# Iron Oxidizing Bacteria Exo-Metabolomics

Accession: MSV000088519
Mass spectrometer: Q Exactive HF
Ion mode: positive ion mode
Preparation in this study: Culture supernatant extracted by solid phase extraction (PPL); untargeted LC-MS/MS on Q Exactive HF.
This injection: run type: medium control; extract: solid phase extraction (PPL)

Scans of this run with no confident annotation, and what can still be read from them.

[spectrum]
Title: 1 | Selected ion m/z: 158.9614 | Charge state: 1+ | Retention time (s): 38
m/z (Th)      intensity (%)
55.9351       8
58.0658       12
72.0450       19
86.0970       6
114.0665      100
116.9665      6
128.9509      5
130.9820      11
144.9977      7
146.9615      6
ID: Likely inorganic or metal-containing ion. A better scan would help confirm this. Estimated probability 0.78.

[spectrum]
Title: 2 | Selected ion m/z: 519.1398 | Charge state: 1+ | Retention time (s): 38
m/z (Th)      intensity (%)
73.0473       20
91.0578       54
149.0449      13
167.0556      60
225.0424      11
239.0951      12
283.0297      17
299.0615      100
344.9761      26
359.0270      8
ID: Likely siloxane background ion. Estimated probability 0.95.

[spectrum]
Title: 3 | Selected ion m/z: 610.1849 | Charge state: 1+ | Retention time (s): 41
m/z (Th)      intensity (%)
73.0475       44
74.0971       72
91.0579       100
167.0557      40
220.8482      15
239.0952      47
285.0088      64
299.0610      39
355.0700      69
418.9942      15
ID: Likely siloxane background ion. Estimated probability 0.95.
